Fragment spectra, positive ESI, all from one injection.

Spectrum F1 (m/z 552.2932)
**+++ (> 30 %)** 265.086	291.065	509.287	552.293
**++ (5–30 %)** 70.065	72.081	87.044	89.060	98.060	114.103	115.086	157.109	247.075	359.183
Tentative formulas, best first: C22H40F2N7O7+ (score 0.61, explains 97%); C27H42N3O9+ (score 0.15, explains 89%). If right, neutral C22H39F2N7O7, [M+H]+. Assuming C22H40F2N7O7+: fragments: 509.287 C21H39F2N6O6+, 359.183 C14H24FN6O4+, 157.109 C6H13N4O+, 115.086 C5H11N2O+, 114.103 C5H12N3+, 98.060 C5H8NO+, 89.060 C4H9O2+, 87.044 C4H7O2+, 72.081 C4H10N+, 70.065 C4H8N+. Mass differences fit HNCO to 509.287. Eluted at 192 s.

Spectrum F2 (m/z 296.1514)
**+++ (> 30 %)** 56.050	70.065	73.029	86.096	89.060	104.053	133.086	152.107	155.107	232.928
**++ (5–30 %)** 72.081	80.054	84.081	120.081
Tentative formulas, best first: C12H26NO5S+ (score 0.27, explains 87%). Low-mass fragments fit 155.107 C9H15O2+, 152.107 C9H14NO+, 120.081 C8H10N+, 89.060 C4H9O2+, 86.096 C5H12N+, 84.081 C5H10N+, 73.029 C3H5O2+, 72.081 C4H10N+, 70.065 C4H8N+, 56.050 C3H6N+. Possible markers: 120.081 (phenylalanine immonium), 89.060 (polyethylene glycol unit), 86.096 (leucine or isoleucine immonium). Eluted at 180 s.

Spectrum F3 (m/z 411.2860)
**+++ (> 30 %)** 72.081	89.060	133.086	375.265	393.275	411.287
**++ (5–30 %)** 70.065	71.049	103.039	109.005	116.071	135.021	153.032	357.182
Tentative formulas, best first: C22H39N2O5+ (score 0.53, explains 77%). If right, neutral C22H38N2O5, [M+H]+. Assuming C22H39N2O5+: peaks explained: 393.275 C22H37N2O4+, 375.265 C22H35N2O3+, 116.071 C5H10NO2+, 103.039 C4H7O3+, 72.081 C4H10N+, 71.049 C4H7O+, 70.065 C4H8N+. Mass differences fit H2O to 393.275, 2 H2O to 375.265. Eluted at 174 s.

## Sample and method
Sample origin: Homo sapiens
Mass spectrometer: Q Exactive
Study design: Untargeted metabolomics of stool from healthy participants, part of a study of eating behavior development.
Material: stool
Clinical group: healthy
Extract: ethanol-water (9:1)
Method: C18 RP-UHPLC, Q Exactive, positive mode
Project: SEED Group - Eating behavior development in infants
Keywords: Metabolomics
